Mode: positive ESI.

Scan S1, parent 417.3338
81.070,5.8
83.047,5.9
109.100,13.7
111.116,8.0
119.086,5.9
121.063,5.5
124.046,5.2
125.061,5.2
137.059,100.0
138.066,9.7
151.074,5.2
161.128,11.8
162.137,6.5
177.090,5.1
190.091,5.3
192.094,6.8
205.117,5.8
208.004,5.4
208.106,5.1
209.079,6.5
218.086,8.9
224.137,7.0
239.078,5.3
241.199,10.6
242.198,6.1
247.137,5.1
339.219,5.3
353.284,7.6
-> Tentative composition C27H45O3+. (p = 0.88). Retention time: 7.5 min.
Peak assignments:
- 353.284 C25H37O+
- 177.090 C11H13O2+
- 151.074 C9H11O2+
- 137.059 C8H9O2+
- 125.061 C7H9O2+
- 121.063 C8H9O+
- 119.086 C9H11+
- 111.116 C8H15+
- 109.100 C8H13+
- 83.047 C5H7O+
- 81.070 C6H9+

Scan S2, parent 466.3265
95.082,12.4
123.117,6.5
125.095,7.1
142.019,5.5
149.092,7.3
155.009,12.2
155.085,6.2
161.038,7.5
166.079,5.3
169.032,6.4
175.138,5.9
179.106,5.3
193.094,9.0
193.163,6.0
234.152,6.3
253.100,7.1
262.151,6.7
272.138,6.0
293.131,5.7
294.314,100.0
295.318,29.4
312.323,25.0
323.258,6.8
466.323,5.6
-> Probably LPE O-18:1, C23H48NO6P, as [M+H]+. (p = 0.73). Retention time: 7.5 min.
Peak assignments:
- 466.323 C23H49NO6P+ (precursor)
- 323.258 C20H35O3+
- 312.323 C20H42NO+
- 294.314 C20H40N+
- 179.106 C11H15O2+
- 155.085 C12H11+
- 155.009 C3H8O5P+
- 125.095 C8H13O+
- 123.117 C9H15+

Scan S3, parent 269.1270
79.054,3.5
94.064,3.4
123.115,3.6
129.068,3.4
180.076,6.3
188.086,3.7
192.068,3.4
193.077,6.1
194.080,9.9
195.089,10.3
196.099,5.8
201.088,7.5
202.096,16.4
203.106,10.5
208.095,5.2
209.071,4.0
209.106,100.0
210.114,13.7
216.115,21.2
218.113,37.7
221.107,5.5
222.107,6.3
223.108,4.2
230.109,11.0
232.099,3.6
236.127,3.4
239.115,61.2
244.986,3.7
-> Losses from the precursor: CH2O to 239.115, C2H4O2 to 209.106. Retention time: 7.7 min.

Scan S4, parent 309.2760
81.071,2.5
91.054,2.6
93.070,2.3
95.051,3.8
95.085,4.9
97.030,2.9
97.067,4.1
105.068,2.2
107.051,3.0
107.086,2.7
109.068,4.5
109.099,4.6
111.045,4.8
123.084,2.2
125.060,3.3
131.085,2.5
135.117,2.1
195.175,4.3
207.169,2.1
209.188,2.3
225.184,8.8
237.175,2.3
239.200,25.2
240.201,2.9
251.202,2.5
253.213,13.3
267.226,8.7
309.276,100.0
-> Tentative composition C20H37O2+. A better scan would help confirm this. (p = 0.73). Retention time: 8.1 min.
Peak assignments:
- 309.276 C20H37O2+ (precursor)
- 253.213 C16H29O2+
- 251.202 C16H27O2+
- 239.200 C15H27O2+
- 225.184 C14H25O2+
- 209.188 C14H25O+
- 195.175 C13H23O+
- 135.117 C10H15+
- 131.085 C10H11+
- 125.060 C7H9O2+
- 111.045 C6H7O2+
- 109.099 C8H13+
- 107.086 C8H11+
- 105.068 C8H9+
- 95.085 C7H11+
- 93.070 C7H9+
- 91.054 C7H7+

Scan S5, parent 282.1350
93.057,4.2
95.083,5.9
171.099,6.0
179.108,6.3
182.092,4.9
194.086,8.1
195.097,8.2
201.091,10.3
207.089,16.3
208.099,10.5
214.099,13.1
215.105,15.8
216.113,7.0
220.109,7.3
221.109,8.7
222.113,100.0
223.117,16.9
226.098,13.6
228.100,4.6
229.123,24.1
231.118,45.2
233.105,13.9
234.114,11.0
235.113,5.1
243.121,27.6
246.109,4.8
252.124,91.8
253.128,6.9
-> Losses from the precursor: CH2O to 252.124, C2H4O2 to 222.113. Retention time: 8.3 min.

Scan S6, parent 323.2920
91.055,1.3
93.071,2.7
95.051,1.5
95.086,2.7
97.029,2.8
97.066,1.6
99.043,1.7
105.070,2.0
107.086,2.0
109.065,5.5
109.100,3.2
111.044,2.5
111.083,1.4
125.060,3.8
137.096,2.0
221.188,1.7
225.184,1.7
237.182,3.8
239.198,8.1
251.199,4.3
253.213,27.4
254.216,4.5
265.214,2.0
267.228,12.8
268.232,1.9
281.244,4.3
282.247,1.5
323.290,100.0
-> Losses from the precursor: C3H6 to 281.244, C4H8 to 267.228. Candidate ion formulas, none certain: C21H39O2+ (score 0.77, explains 91%). Assuming C21H39O2+: assigned ions: 281.244 C18H33O2+, 267.228 C17H31O2+, 265.214 C17H29O2+, 253.213 C16H29O2+, 251.199 C16H27O2+, 239.198 C15H27O2+, 237.182 C15H25O2+, 225.184 C14H25O2+, 221.188 C15H25O+, 137.096 C9H13O+, 125.060 C7H9O2+, 111.044 C6H7O2+, 109.100 C8H13+, 109.065 C7H9O+, 107.086 C8H11+, 105.070 C8H9+, 99.043 C5H7O2+, 97.029 C5H5O2+, 95.086 C7H11+, 93.071 C7H9+, 91.055 C7H7+. Retention time: 8.4 min.

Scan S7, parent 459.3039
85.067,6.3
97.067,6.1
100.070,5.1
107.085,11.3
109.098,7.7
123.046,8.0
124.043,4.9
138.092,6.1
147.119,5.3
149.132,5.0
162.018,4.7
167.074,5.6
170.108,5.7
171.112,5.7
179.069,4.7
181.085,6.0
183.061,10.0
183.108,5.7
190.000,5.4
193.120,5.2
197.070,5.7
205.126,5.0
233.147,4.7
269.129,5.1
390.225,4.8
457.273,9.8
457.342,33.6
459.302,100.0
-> Fragments with one fitting formula: 149.132 C11H17+, 138.092 C8H12NO+. Retention time: 8.5 min.

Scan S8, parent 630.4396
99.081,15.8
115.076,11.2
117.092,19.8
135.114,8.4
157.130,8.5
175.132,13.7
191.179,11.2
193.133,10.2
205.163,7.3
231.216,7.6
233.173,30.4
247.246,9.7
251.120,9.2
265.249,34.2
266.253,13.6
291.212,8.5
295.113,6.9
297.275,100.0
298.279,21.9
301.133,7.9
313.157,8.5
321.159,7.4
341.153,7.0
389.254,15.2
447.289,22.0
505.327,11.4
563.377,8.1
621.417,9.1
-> Fragments with one fitting formula: 117.092 C6H13O2+. Retention time: 8.6 min.

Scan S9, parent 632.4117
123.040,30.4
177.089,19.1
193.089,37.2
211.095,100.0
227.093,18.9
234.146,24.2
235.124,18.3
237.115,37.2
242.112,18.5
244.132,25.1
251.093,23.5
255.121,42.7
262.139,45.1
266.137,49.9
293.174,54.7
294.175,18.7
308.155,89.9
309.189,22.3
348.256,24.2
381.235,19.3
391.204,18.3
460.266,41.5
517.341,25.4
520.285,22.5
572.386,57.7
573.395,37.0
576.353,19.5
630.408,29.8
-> Losses from the precursor: C4H8 to 576.353. Retention time: 9.4 min.

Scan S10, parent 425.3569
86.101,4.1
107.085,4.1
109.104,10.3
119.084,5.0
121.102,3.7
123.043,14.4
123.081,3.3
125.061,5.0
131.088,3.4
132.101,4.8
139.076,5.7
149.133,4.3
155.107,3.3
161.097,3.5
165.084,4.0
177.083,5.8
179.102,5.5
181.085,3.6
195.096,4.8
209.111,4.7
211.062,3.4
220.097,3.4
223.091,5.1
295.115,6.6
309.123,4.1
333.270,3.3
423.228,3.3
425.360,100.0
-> Fragments with one fitting formula: 155.107 C9H15O2+, 149.133 C11H17+, 125.061 C7H9O2+, 121.102 C9H13+. Retention time: 10.1 min.

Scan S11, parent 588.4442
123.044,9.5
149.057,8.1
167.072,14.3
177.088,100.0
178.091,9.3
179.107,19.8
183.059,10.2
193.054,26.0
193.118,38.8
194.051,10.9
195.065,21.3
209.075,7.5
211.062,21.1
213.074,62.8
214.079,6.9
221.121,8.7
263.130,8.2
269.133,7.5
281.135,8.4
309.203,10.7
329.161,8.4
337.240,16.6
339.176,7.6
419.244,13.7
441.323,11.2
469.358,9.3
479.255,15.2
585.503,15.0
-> Tentative composition C32H62NO8+. Another ion of the same compound would help confirm this. Some main peaks are unassigned, so the spectrum may be mixed. Retention time: 10.1 min.

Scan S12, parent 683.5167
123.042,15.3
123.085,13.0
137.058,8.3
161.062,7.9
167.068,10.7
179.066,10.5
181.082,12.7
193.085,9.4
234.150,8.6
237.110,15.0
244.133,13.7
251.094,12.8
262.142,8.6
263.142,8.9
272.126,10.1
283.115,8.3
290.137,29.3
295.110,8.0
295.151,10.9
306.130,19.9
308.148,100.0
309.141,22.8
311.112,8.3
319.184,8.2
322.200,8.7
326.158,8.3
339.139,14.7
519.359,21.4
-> Candidate ion formulas, none certain: C38H71N2O8+ (score 0.09, explains 96%). Retention time: 10.2 min.

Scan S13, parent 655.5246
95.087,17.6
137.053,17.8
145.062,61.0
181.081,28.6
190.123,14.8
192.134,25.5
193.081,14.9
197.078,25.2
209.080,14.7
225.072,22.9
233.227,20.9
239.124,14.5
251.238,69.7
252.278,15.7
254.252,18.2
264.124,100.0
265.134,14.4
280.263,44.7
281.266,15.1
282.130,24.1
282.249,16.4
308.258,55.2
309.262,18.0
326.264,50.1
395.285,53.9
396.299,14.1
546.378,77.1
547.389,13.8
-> Tentative composition C37H71N2O7+. (p = 0.60). Retention time: 11.4 min.
Peak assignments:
- 308.258 C19H34NO2+
- 282.130 C14H20NO5+
- 280.263 C18H34NO+
- 265.134 C17H17N2O+
- 264.124 C14H18NO4+
- 251.238 C17H31O+
- 239.124 C8H19N2O6+
- 233.227 C17H29+
- 225.072 C6H13N2O7+
- 209.080 C11H13O4+
- 197.078 C5H13N2O6+
- 193.081 C6H13N2O5+
- 190.123 C12H16NO+
- 181.081 C5H13N2O5+
- 145.062 C5H9N2O3+
Chance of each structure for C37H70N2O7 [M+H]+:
- CC(C)CCCCCCCCCCCC(=O)OC(CCCCCCCCCCCC(C)C)CC(=O)NCC(=O)NC(CO)C(=O)O (0.40)
- NAGlySer 15:0/17:0, CCCCCCCCCCCCCCC(=O)OC(CCCCCCCC)CCCCCCCC(=O)NCC(=O)NC(CO)C(=O)O (0.04)
- something else (0.56)

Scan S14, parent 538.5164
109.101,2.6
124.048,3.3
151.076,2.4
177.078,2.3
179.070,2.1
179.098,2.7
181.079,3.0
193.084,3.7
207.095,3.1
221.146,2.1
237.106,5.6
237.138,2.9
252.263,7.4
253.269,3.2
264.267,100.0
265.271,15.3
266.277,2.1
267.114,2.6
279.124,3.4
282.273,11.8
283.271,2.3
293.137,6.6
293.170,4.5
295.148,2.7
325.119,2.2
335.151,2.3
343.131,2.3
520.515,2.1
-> Probably Cer 34:1;O2, C34H67NO3, as [M+H]+. (p = 0.74). Retention time: 12.4 min.
Peak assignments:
- 264.267 C18H34N+

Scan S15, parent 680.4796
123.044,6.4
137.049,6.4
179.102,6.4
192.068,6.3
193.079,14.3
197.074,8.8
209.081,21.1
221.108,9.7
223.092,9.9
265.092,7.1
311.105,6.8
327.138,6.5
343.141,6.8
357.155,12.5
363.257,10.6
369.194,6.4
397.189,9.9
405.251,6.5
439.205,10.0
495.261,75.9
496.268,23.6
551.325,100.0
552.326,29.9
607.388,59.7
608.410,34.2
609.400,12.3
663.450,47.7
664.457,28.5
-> Tentative composition C42H67NO4P+. Another ion of the same compound would help confirm this. (p = 0.69). Retention time: 12.8 min.
Peak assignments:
- 663.450 C42H64O4P+
- 609.400 C38H58O4P+
- 607.388 C38H56O4P+
- 551.325 C34H48O4P+
- 495.261 C30H40O4P+
- 439.205 C26H32O4P+
- 405.251 C24H38O3P+
- 397.189 C24H30O3P+
- 343.141 C20H24O3P+

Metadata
The study covers: Homo sapiens, Bacteria
Acquired on: Orbitrap Fusion
Preparation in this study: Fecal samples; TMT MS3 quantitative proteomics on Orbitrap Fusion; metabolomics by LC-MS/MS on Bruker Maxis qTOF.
Dataset: UC Severity Multiomics MSV000082094
